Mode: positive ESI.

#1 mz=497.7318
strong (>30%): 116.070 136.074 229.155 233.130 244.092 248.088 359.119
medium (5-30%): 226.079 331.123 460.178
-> Fragments with one fitting formula: 116.070 C5H10NO2+. No formula scored well. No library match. RT 373 s.

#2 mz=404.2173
strong (>30%): 120.079 229.154 [C11H21N2O3+]
medium (5-30%): 112.112 [C7H14N+] 144.081 [C10H10N+] 146.094 148.075 [C9H10NO+] 170.060 [C11H8NO+] 188.071 345.162 360.157
-> Ion formula probably C21H30N3O5+. Estimated probability 0.60. RT 374 s.

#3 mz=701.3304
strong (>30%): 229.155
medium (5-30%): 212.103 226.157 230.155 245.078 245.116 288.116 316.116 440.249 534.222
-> Ranked ion formulas (unconfirmed): C37H48F3N4O4S+, score 0.31. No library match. RT 375 s.

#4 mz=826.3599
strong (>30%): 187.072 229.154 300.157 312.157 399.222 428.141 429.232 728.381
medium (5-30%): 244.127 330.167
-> Precursor loses H3PO4 to 728.381. No formula scored well. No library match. RT 379 s.

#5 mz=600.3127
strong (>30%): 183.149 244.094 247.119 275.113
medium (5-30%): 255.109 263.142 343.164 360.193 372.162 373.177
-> No formula scored well. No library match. RT 380 s.

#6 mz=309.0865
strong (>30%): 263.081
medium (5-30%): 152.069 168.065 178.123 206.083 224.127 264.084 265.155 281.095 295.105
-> Tentatively Flazin, O=C(O)c1cc2c([nH]c3ccccc32)c(-c2ccc(CO)o2)n1 (C17H12N2O4, [M+H]+). RT 381 s.

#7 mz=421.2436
strong (>30%): 151.122 [C9H15N2+] 207.111 [C11H15N2O2+]
medium (5-30%): 152.124 179.116 208.115 215.137 321.144 [C16H21N2O5+]
weak (<5%): 159.077 186.075 [C8H12NO4+] 235.111
-> Ion C21H33N4O5+, likely [M+H]+ of C21H32N4O5; structure open. Estimated probability 0.79. RT 382 s.

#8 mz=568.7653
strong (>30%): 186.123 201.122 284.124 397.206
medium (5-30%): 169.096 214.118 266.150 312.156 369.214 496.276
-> No formula scored well. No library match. RT 384 s.

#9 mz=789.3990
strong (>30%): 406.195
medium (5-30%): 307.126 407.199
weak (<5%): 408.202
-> Ion formula probably C36H58N6NaO12+. Estimated probability 0.51. RT 385 s.

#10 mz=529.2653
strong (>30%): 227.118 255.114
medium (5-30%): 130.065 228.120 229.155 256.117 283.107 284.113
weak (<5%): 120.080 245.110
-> Ion formula probably C27H37N4O7+. Another ion of the same compound would help confirm this. RT 390 s.

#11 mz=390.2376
strong (>30%): 132.081 [C9H10N+] 188.144 277.158 [C20H21O+]
medium (5-30%): 101.022 [C4H5O3+] 120.083 189.150 196.098 231.112 [C13H15N2O2+] 231.146 245.164 [C15H21N2O+]
-> Ion formula probably C21H32N3O4+. Estimated probability 0.78. RT 396 s.

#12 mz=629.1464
strong (>30%): 152.056 [C5H6N5O+] 183.149 [C10H19N2O+] 211.143 273.134 301.128
medium (5-30%): 97.027 [C5H5O2+] 244.129 274.137 302.135 478.097 [C16H17N9O7P+]
-> Ion formula probably C20H26N10O12P+. A better scan would help confirm this. Estimated probability 0.69. RT 398 s.
Possible structures for C20H25N10O12P [M+H]+ (probability): Nc1nc2c(ncn2C2OC(COP(=O)(O)OC3C(CO)OC(n4cnc5c(=O)[nH]c(N)nc54)C3O)C(O)C2O)c(=O)[nH]1 (0.24); Nc1nc2c(ncn2C2OC(COP(=O)(O)OC3C(O)C(CO)OC3n3cnc4c(=O)[nH]c(N)nc43)C(O)C2O)c(=O)[nH]1 (0.08); Nc1nc2c(ncn2C2OC(COP(=O)(O)OCC3OC(n4cnc5c(=O)[nH]c(N)nc54)C(O)C3O)C(O)C2O)c(=O)[nH]1 (0.04); Nc1nc2c(ncn2C2OC(CO)C(OP(=O)(O)OC3C(CO)OC(n4cnc5c(=O)[nH]c(N)nc54)C3O)C2O)c(=O)[nH]1 (0.03); none of these (0.61)

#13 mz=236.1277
strong (>30%): 120.080 [C8H10N+]
medium (5-30%): 103.055 [C8H7+] 105.068 121.085 122.090 166.086 [C9H12NO2+] 190.086 [C11H12NO2+] 192.100 [C11H14NO2+]
weak (<5%): 104.061 148.074
-> Tentatively Phe-C4:0, CCCC(=O)NC(Cc1ccccc1)C(=O)O (C13H17NO3, [M+H]+). Estimated probability 0.54. RT 401 s.
Possible structures for C13H17NO3 [M+H]+ (probability): Phe-C4:0, CCCC(=O)NC(Cc1ccccc1)C(=O)O (0.54); 2-(2-methylpropanoylamino)-3-phenylpropanoic acid, CC(C)C(=O)NC(Cc1ccccc1)C(=O)O (0.06); none of these (0.40)

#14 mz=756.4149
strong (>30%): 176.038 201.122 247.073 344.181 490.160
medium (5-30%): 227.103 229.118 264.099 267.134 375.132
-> No formula scored well. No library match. RT 404 s.

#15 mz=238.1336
strong (>30%): 121.075 [C7H9N2+] 139.086 238.133 [C15H16N3+ (precursor)]
medium (5-30%): 118.061 122.083 [C7H10N2+•] 130.065 [C9H8N+] 135.094 146.093 168.078 206.080
-> Ion C15H16N3+, likely [M+H]+ of C15H15N3; structure open. A better scan would help confirm this. Estimated probability 0.91. RT 407 s.

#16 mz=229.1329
strong (>30%): 214.109 [C13H14N2O+•] 229.133 [C14H17N2O+ (precursor)]
medium (5-30%): 136.062 159.091 [C10H11N2+] 185.107 [C12H13N2+] 213.101 [C13H13N2O+] 215.113
weak (<5%): 130.064 [C9H8N+] 137.071 [C7H9N2O+ (*c1cnc(C(C)C)c(=O)[nH]1)] 186.112
-> [M+H]+ of C14H16N2O, probably Aureusimine B, CC(C)c1ncc(Cc2ccccc2)[nH]c1=O. Estimated probability 0.71. RT 408 s.
Possible structures for C14H16N2O [M+H]+ (probability): Aureusimine B, CC(C)c1ncc(Cc2ccccc2)[nH]c1=O (0.71); none of these (0.29)

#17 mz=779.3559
strong (>30%): 680.289 779.359 [C37H52N6NaO11+ (precursor)]
medium (5-30%): 203.103 229.153 [C11H21N2O3+] 244.130 [C13H19NNaO2+] 340.149 [C15H22N3O6+] 366.164 [C17H24N3O6+] 383.192 411.191 681.290
-> Ion formula probably C37H52N6NaO11+. Another ion of the same compound would help confirm this. Estimated probability 0.73. RT 409 s.

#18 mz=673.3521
strong (>30%): 673.351 [C31H50N6NaO9+ (precursor)]
medium (5-30%): 402.234 462.231 545.294 546.300 628.328 [C30H47N5NaO8+] 656.327 [C31H47N5NaO9+]
weak (<5%): 448.237 629.338 [C30H48N5NaO8+•] 657.338
-> Ion C31H50N6NaO9+, likely [M+Na]+ of C31H50N6O9; structure open. Estimated probability 0.76. RT 411 s.

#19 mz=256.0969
strong (>30%): 165.070 [C13H9+] 182.096 [C13H12N+]
medium (5-30%): 115.055 166.072 167.075 180.079 [C13H10N+] 181.086 183.098 210.092 228.101 [C14H14NO2+]
-> Ion formula probably C15H14NO3+. A better scan would help confirm this. Estimated probability 0.71. RT 412 s.
Possible structures for C15H13NO3 [M+H]+ (probability): O=Cc1ccc2n1C(Cc1ccccc1)C(=O)OC2 (0.20); none of these (0.80)

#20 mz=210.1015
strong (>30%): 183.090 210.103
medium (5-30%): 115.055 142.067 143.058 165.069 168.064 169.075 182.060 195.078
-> Ion formula probably C13H12N3+. A better scan would help confirm this. RT 413 s.

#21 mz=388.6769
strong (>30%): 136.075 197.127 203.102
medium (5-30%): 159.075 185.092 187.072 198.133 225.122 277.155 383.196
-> Fragments with one fitting formula: 136.075 C8H10NO+. No formula scored well. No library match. RT 417 s.

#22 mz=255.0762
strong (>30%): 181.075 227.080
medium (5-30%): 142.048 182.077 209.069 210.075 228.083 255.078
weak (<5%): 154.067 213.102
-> Precursor loses CO to 227.080, CH2O2 to 209.069, C2H2O3 to 181.075. Ranked ion formulas (unconfirmed): C14H11N2O3+, score 0.88. Top candidate: [M+H]+ of C14H10N2O3. Under C14H11N2O3+: main product ions: 227.080 C13H11N2O2+, 209.069 C13H9N2O+, 181.075 C12H9N2+. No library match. RT 420 s.

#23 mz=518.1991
strong (>30%): 102.056 148.058 196.095 [C10H14NO3+] 214.107 [C10H16NO4+] 241.081 [C10H13N2O5+]
medium (5-30%): 130.052 [C8H6N2+•] 242.096 [C18H12N+] 244.133 259.093 [C13H13N3O3+•] 416.181
-> Ion formula probably C21H32N3O12+. A better scan would help confirm this. Estimated probability 0.67. RT 430 s.

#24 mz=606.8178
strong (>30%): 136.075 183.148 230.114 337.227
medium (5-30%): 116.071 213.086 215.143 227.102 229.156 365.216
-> Fragments with one fitting formula: 136.075 C8H10NO+, 116.071 C5H10NO2+. No formula scored well. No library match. RT 431 s.

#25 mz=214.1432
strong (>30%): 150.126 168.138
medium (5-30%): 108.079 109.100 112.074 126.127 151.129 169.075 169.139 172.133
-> Ion formula probably C11H20NO3+. This spectrum alone may not be enough to confirm it. RT 431 s.

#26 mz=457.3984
strong (>30%): 116.070 [C5H10NO2+] 158.082 380.315 [C23H42NO3+] 398.326 [C23H44NO4+] 457.399 [C26H53N2O4+ (precursor)]
medium (5-30%): 112.076 [C6H10NO+] 117.074 381.319 399.329
weak (<5%): 334.311
-> Composition C26H53N2O4+; not identified further. A better scan would help confirm this. Estimated probability 0.94. RT 433 s.

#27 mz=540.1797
strong (>30%): 411.134 [C16H24N2NaO9+] 412.177 540.180 [C21H31N3NaO12+ (precursor)]
medium (5-30%): 136.075 [C8H10NO+] 197.129 215.139 [C13H20NaO+] 245.125 [C12H18N2NaO2+] 282.093 283.121 [C20H15N2+] 365.133
-> Ion formula probably C21H31N3NaO12+. Another ion of the same compound would help confirm this. Estimated probability 0.54. RT 434 s.

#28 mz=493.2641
strong (>30%): 194.117 [C11H16NO2+] 223.143 [C12H19N2O2+]
medium (5-30%): 120.082 195.122 215.136 224.146 269.148 [C13H21N2O4+] 270.151 279.133 [C14H19N2O4+] 280.134
-> Ion C24H37N4O7+, likely [M+H]+ of C24H36N4O7; structure open. Estimated probability 0.81. RT 435 s.

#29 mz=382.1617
strong (>30%): 207.113
medium (5-30%): 122.029 139.051 140.033 [C6H6NO3+] 189.101 208.122 213.066 234.115 291.108 322.130
-> Ion C20H25NNaO5+, likely [M+Na]+ of C20H25NO5; structure open. Another ion of the same compound would help confirm this. Estimated probability 0.84. RT 443 s.

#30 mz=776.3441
strong (>30%): 203.103 [C9H11N6+] 411.189 [C23H27N2O5+]
medium (5-30%): 204.108 225.120 229.156 [C14H19N3+•] 244.129 [C11H14N7+] 366.164 [C17H24N3O6+] 383.187 384.185 412.192
-> Ion C35H50N7O13+, likely [M+H]+ of C35H49N7O13; structure open. A better scan would help confirm this. Estimated probability 0.81. RT 445 s.

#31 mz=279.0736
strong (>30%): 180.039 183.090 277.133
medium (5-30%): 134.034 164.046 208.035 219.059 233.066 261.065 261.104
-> Ion formula probably C14H12N2NaO3+. Another ion of the same compound would help confirm this. Some main peaks are unassigned, so the spectrum may be mixed. RT 449 s.

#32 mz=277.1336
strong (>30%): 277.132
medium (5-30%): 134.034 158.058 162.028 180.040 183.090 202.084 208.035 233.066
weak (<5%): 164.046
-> Ion formula probably C18H17N2O+. A better scan would help confirm this. RT 451 s.

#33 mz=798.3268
strong (>30%): 459.184 798.327 [C35H49N7NaO13+ (precursor)]
medium (5-30%): 183.152 229.152 244.131 437.194 528.206 556.206 574.211 711.289 [C32H44N6NaO11+]
-> Ion C35H49N7NaO13+, likely [M+Na]+ of C35H49N7O13; structure open. Another ion of the same compound would help confirm this. Estimated probability 0.83. RT 452 s.

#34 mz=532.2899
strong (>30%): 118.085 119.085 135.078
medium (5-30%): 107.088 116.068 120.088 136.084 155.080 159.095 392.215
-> Fragments with one fitting formula: 119.085 C9H11+, 118.085 C5H12NO2+. No formula scored well. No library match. RT 457 s.

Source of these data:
Source: Staphylococcus aureus
Mass spectrometer: maXis
Preparation in this study: Supernatant freeze-dried, extracted with methanol-water (4:1); UPLC C18 Kinetex 1.7 um 50x2.1 mm, maXis Q-TOF, ESI positive.
Run details: strain: JE2; medium: BHI broth, anaerobic; time: day 11; material: culture supernatant; treatment: monoculture; extract: methanol-water (4:1)
Dataset: C.acnes and S.aureus BHI coculture
